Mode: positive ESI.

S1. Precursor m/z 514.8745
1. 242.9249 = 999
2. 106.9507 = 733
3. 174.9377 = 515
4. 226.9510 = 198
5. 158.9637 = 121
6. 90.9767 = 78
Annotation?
Likely inorganic or metal-containing ion. Estimated probability 0.80. It comes off at 106 s.

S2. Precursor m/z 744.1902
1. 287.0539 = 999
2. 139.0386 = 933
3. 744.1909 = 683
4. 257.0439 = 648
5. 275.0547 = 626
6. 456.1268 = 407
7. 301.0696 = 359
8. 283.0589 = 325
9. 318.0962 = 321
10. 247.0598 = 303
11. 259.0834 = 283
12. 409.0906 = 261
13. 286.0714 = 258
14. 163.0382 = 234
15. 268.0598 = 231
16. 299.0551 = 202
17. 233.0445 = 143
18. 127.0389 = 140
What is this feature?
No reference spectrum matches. Formula candidates: C38H34NO15+ 0.67. Top candidate: [M+H]+ of C38H33NO15. Assuming C38H34NO15+: main product ions: 456.1268 C23H22NO9+, 409.0906 C22H17O8+, 318.0962 C16H16NO6+, 301.0696 C16H13O6+, 299.0551 C16H11O6+, 287.0539 C15H11O6+, 286.0714 C15H12NO5+, 283.0589 C16H11O5+, 275.0547 C14H11O6+, 268.0598 C15H10NO4+, 257.0439 C14H9O5+, 247.0598 C13H11O5+, 233.0445 C12H9O5+, 163.0382 C9H7O3+, 139.0386 C7H7O3+, 127.0389 C6H7O3+. It comes off at 117 s.

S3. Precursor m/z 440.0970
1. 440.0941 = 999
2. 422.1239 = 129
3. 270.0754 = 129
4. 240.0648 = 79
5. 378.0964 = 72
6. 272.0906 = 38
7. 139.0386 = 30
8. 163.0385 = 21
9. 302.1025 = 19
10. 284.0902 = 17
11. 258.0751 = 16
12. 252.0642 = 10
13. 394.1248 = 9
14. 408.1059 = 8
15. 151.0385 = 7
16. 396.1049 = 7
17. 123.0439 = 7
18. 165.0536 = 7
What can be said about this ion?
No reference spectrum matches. No formula scored well. Low-mass fragments fit 139.0386 C7H7O3+, 123.0439 C7H7O2+. It comes off at 121 s.

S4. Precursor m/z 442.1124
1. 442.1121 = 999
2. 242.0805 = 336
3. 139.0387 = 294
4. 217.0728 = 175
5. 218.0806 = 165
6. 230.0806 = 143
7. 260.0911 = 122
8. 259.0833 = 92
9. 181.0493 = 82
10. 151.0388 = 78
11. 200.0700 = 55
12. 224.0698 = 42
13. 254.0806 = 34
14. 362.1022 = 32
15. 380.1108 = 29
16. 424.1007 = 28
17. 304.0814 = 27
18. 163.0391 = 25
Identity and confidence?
Probably not a sample metabolite as such: calcium adduct ion, CaC16H24N3O9+. Estimated probability 0.57. It comes off at 119 s.

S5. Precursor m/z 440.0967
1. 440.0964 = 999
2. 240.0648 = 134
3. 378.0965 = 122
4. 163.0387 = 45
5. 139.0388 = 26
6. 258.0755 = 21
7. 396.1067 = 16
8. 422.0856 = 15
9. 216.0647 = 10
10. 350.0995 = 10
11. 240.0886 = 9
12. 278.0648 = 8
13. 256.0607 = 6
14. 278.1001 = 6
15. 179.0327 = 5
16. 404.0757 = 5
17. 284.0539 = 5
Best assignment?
Ion formula probably C22H18NO9+. Estimated probability 0.82. It comes off at 112 s.
Fragment ions: 139.0388 = C7H7O3+ | 163.0387 = C9H7O3+ | 179.0327 = C9H7O4+ | 216.0647 = C12H10NO3+ | 240.0648 = C14H10NO3+ | 256.0607 = C14H10NO4+ | 258.0755 = C14H12NO4+ | 278.0648 = C13H12NO6+ | 378.0965 = C21H16NO6+ (loss of CH2O3) | 396.1067 = C21H18NO7+ (loss of CO2) | 422.0856 = C22H16NO8+ (loss of H2O) | 440.0964 = C22H18NO9+ (precursor)

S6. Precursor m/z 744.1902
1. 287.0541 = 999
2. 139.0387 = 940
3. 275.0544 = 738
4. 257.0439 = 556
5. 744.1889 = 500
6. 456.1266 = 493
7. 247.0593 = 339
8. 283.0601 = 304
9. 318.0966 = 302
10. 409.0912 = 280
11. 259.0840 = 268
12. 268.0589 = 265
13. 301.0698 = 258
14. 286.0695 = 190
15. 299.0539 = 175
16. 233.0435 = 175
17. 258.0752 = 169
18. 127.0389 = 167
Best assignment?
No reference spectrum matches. Formula candidates: C38H34NO15+ 0.67. Top candidate: [M+H]+ of C38H33NO15. Assuming C38H34NO15+: assigned ions: 456.1266 C23H22NO9+, 409.0912 C22H17O8+, 318.0966 C16H16NO6+, 301.0698 C16H13O6+, 299.0539 C16H11O6+, 287.0541 C15H11O6+, 286.0695 C15H12NO5+, 283.0601 C16H11O5+, 275.0544 C14H11O6+, 258.0752 C14H12NO4+, 257.0439 C14H9O5+, 247.0593 C13H11O5+, 233.0435 C12H9O5+, 139.0387 C7H7O3+, 127.0389 C6H7O3+. It comes off at 116 s.

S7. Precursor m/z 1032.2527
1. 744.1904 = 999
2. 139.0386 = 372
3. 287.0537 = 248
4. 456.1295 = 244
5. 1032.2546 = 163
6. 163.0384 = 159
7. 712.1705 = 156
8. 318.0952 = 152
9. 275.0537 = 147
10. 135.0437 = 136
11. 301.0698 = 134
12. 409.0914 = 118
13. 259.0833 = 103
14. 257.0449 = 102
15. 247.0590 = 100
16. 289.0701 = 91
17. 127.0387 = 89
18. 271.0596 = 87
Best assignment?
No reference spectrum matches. No formula scored well. Low-mass fragments fit 139.0386 C7H7O3+, 127.0387 C6H7O3+. It comes off at 118 s.

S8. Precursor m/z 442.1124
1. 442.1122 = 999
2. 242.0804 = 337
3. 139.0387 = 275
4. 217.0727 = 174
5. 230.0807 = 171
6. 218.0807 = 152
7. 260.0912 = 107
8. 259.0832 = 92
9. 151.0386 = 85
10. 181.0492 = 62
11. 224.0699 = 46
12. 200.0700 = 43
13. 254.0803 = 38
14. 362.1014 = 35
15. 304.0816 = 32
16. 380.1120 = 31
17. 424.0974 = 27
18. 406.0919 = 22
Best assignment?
Probably not a sample metabolite as such: calcium adduct ion, CaC16H24N3O9+. Estimated probability 0.57. It comes off at 124 s.

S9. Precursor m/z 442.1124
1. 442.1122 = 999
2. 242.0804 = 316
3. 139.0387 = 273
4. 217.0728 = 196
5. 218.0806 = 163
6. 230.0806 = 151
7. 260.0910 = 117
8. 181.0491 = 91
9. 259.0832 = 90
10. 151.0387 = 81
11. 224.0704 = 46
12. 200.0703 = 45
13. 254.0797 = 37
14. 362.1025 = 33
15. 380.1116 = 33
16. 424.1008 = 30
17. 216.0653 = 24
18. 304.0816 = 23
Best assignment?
Probably not a sample metabolite as such: calcium adduct ion, CaC16H24N3O9+. Estimated probability 0.57. It comes off at 121 s.

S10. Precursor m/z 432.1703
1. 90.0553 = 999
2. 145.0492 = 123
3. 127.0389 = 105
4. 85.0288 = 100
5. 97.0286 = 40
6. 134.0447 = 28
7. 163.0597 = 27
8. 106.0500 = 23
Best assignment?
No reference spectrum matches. Formula candidates: C15H30NO13+ 0.89. Assuming C15H30NO13+: peaks explained: 145.0492 C6H9O4+, 127.0389 C6H7O3+, 97.0286 C5H5O2+, 85.0288 C4H5O2+. It comes off at 112 s.

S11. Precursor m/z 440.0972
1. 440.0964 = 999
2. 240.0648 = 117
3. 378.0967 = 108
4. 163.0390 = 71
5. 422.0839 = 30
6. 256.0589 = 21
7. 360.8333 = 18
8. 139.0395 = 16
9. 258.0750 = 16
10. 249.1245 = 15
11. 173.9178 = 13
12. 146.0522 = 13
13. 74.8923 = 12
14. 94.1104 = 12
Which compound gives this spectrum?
Ion formula probably C22H18NO9+. Estimated probability 0.82. It comes off at 114 s.
Fragment ions: 139.0395 = C7H7O3+ | 163.0390 = C9H7O3+ | 240.0648 = C14H10NO3+ | 258.0750 = C14H12NO4+ | 378.0967 = C21H16NO6+ (loss of CH2O3) | 440.0964 = C22H18NO9+ (precursor)

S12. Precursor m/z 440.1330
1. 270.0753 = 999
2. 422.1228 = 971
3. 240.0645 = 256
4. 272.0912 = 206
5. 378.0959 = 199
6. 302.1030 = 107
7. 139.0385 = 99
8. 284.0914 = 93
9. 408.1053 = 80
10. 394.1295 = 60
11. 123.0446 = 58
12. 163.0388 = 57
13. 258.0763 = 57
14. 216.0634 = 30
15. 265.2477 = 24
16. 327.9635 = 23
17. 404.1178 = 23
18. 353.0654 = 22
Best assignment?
Likely formula C23H21NO8 ([M+H]+, ion C23H22NO8+). Estimated probability 0.71. It comes off at 123 s.
Fragment ions: 123.0446 = C7H7O2+ | 139.0385 = C7H7O3+ | 163.0388 = C9H7O3+ | 240.0645 = C14H10NO3+ | 258.0763 = C14H12NO4+ | 270.0753 = C15H12NO4+ | 272.0912 = C15H14NO4+ | 284.0914 = C16H14NO4+ | 302.1030 = C16H16NO5+ | 378.0959 = C21H16NO6+ (loss of C2H6O2) | 394.1295 = C22H20NO6+ (loss of CH2O2) | 422.1228 = C23H20NO7+ (loss of H2O)

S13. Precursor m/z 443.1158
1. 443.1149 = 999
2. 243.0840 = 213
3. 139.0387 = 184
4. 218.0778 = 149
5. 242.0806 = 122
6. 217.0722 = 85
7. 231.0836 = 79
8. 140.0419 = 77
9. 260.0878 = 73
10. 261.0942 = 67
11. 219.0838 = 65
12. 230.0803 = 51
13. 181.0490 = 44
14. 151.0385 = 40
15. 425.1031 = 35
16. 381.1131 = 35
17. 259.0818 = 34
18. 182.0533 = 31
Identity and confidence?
Ion formula probably C17H24NaO12+. A better scan would help confirm this. Estimated probability 0.72. It comes off at 117 s.
Candidates for C17H24O12 [M+Na]+, with the chance of each: Cc1oc(=O)ccc1OC1OC(COC2OCC(O)(CO)C2O)C(O)C(O)C1O: 29% | Cc1occc(=O)c1OC1OC(COC2OCC(O)(CO)C2O)C(O)C(O)C1O: 6% | other: 65%
Fragment ions: 139.0387 = C7H7O3+ | 151.0385 = C8H7O3+ | 181.0490 = C9H9O4+ | 231.0836 = C8H16NaO6+ | 243.0840 = C9H16NaO6+ | 259.0818 = C11H15O7+ | 260.0878 = C11H16O7+• | 261.0942 = C9H18NaO7+ | 443.1149 = C17H24NaO12+ (precursor)

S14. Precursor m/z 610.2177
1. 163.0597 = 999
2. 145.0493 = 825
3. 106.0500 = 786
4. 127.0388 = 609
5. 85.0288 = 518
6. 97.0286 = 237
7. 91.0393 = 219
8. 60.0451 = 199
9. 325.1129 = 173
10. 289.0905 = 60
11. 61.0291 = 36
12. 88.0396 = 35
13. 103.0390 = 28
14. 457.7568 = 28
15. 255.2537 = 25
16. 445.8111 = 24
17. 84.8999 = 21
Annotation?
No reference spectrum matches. Formula candidates: C34H32N3O8+ 0.12. Low-mass fragments fit 127.0388 C6H7O3+, 106.0500 C3H8NO3+, 97.0286 C5H5O2+, 91.0393 C3H7O3+, 85.0288 C4H5O2+. It comes off at 111 s.

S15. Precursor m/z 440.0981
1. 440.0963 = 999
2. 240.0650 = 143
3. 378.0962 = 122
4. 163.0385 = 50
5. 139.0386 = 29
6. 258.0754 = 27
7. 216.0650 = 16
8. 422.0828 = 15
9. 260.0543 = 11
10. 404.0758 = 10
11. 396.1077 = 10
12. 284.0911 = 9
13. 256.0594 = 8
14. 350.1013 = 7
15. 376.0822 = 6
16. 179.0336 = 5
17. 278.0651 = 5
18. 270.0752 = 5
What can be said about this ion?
Ion formula probably C22H18NO9+. Estimated probability 0.82. It comes off at 116 s.
Fragment ions: 139.0386 = C7H7O3+ | 163.0385 = C9H7O3+ | 216.0650 = C12H10NO3+ | 240.0650 = C14H10NO3+ | 256.0594 = C14H10NO4+ | 258.0754 = C14H12NO4+ | 260.0543 = C13H10NO5+ | 284.0911 = C16H14NO4+ | 350.1013 = C20H16NO5+ (loss of C2H2O4) | 378.0962 = C21H16NO6+ (loss of CH2O3) | 396.1077 = C21H18NO7+ (loss of CO2) | 404.0758 = C22H14NO7+ (loss of 2 H2O) | 440.0963 = C22H18NO9+ (precursor)

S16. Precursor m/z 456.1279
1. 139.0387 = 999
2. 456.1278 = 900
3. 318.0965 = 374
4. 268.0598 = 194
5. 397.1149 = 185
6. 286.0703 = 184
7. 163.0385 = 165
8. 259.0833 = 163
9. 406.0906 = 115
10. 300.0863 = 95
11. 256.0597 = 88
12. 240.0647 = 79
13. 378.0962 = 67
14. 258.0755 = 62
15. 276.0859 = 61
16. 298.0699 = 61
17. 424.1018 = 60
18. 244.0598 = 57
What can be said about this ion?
Ion formula probably C23H22NO9+. Estimated probability 0.66. It comes off at 117 s.
Fragment ions: 139.0387 = C7H7O3+ | 163.0385 = C9H7O3+ | 240.0647 = C14H10NO3+ | 244.0598 = C13H10NO4+ | 256.0597 = C14H10NO4+ | 258.0755 = C14H12NO4+ | 259.0833 = C14H13NO4+• | 268.0598 = C15H10NO4+ | 276.0859 = C14H14NO5+ | 286.0703 = C15H12NO5+ | 298.0699 = C16H12NO5+ | 300.0863 = C16H14NO5+ | 318.0965 = C16H16NO6+ | 378.0962 = C21H16NO6+ (loss of C2H6O3) | 397.1149 = C21H19NO7+• | 406.0906 = C22H16NO7+ (loss of CH6O2) | 424.1018 = C22H18NO8+ (loss of CH4O) | 456.1278 = C23H22NO9+ (precursor)

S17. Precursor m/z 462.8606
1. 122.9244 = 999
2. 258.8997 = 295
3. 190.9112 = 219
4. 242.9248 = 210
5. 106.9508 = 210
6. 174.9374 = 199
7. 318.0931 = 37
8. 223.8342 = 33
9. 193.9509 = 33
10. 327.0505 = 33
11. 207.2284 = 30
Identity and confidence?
Likely inorganic or metal-containing ion. Estimated probability 0.80. It comes off at 108 s.

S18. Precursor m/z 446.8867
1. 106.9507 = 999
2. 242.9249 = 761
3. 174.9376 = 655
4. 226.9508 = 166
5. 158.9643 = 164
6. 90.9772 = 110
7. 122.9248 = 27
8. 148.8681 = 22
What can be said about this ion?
Likely inorganic or metal-containing ion. Estimated probability 0.80. It comes off at 107 s.

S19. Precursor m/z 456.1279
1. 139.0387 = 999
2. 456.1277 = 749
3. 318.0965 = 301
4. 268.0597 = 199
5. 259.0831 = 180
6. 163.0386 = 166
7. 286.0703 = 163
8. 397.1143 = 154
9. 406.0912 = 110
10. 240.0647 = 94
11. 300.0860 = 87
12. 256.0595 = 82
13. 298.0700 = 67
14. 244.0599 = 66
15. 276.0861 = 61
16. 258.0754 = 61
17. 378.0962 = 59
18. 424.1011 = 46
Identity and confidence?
Ion formula probably C23H22NO9+. Estimated probability 0.66. It comes off at 116 s.
Fragment ions: 139.0387 = C7H7O3+ | 163.0386 = C9H7O3+ | 240.0647 = C14H10NO3+ | 244.0599 = C13H10NO4+ | 256.0595 = C14H10NO4+ | 258.0754 = C14H12NO4+ | 259.0831 = C14H13NO4+• | 268.0597 = C15H10NO4+ | 276.0861 = C14H14NO5+ | 286.0703 = C15H12NO5+ | 298.0700 = C16H12NO5+ | 300.0860 = C16H14NO5+ | 318.0965 = C16H16NO6+ | 378.0962 = C21H16NO6+ (loss of C2H6O3) | 397.1143 = C21H19NO7+• | 406.0912 = C22H16NO7+ (loss of CH6O2) | 424.1011 = C22H18NO8+ (loss of CH4O) | 456.1277 = C23H22NO9+ (precursor)

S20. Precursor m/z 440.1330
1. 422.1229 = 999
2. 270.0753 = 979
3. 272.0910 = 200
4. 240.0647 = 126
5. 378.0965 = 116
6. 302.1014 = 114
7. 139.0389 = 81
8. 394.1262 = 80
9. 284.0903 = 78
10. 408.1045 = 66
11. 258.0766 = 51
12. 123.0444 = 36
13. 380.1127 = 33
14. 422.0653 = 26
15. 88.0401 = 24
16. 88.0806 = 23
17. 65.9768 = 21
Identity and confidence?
Likely formula C23H21NO8 ([M+H]+, ion C23H22NO8+). Estimated probability 0.71. It comes off at 125 s.
Fragment ions: 139.0389 = C7H7O3+ | 240.0647 = C14H10NO3+ | 258.0766 = C14H12NO4+ | 270.0753 = C15H12NO4+ | 272.0910 = C15H14NO4+ | 302.1014 = C16H16NO5+ | 378.0965 = C21H16NO6+ (loss of C2H6O2) | 422.1229 = C23H20NO7+ (loss of H2O)

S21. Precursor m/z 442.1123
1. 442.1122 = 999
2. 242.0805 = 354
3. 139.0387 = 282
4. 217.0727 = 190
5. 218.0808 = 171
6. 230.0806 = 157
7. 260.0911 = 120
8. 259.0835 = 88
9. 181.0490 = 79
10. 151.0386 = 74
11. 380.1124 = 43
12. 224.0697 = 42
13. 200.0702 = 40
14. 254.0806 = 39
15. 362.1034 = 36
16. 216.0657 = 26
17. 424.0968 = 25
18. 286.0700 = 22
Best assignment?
Probably not a sample metabolite as such: calcium adduct ion, CaC16H24N3O9+. Estimated probability 0.57. It comes off at 123 s.

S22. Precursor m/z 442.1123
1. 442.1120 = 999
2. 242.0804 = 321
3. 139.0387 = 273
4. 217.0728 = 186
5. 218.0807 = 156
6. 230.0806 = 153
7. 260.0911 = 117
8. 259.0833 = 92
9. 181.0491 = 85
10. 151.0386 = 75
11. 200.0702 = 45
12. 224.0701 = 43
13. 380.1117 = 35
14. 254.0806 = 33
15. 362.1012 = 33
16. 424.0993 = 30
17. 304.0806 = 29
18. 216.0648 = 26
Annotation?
Probably not a sample metabolite as such: calcium adduct ion, CaC16H24N3O9+. Estimated probability 0.57. It comes off at 118 s.

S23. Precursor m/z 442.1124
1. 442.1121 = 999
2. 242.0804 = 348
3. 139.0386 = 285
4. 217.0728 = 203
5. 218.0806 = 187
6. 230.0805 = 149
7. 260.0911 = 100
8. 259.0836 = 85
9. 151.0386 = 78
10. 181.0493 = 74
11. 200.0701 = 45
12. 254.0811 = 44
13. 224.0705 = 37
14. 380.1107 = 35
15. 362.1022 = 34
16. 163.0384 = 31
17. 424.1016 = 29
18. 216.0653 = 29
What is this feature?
Probably not a sample metabolite as such: calcium adduct ion, CaC16H24N3O9+. Estimated probability 0.57. It comes off at 126 s.

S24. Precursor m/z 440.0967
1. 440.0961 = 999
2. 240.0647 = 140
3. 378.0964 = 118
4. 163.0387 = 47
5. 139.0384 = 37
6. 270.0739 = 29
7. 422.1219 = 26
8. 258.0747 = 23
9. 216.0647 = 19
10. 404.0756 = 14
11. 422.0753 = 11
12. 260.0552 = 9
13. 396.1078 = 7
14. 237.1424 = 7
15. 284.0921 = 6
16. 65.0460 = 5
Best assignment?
Ion formula probably C22H18NO9+. Estimated probability 0.82. It comes off at 117 s.
Fragment ions: 139.0384 = C7H7O3+ | 163.0387 = C9H7O3+ | 216.0647 = C12H10NO3+ | 240.0647 = C14H10NO3+ | 260.0552 = C13H10NO5+ | 284.0921 = C16H14NO4+ | 378.0964 = C21H16NO6+ (loss of CH2O3) | 396.1078 = C21H18NO7+ (loss of CO2) | 404.0756 = C22H14NO7+ (loss of 2 H2O) | 440.0961 = C22H18NO9+ (precursor)

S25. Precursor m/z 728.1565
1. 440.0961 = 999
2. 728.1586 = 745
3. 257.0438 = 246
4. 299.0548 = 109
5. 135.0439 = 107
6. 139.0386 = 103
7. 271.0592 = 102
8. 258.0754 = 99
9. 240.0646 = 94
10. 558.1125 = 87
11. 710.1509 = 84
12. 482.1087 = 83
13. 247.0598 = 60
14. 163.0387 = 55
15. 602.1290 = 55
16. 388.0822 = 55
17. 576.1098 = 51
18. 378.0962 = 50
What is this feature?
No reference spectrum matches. Formula candidates: C32H30N3O17+ 0.46. Low-mass fragments fit 139.0386 C7H7O3+. It comes off at 118 s.

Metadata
Source: Neolitsea sericea
MS platform: Orbitrap Fusion
Setting: botanical garden, adult live plants
Material: stem
Dataset: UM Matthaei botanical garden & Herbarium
Tags: Plant peptides
Accession: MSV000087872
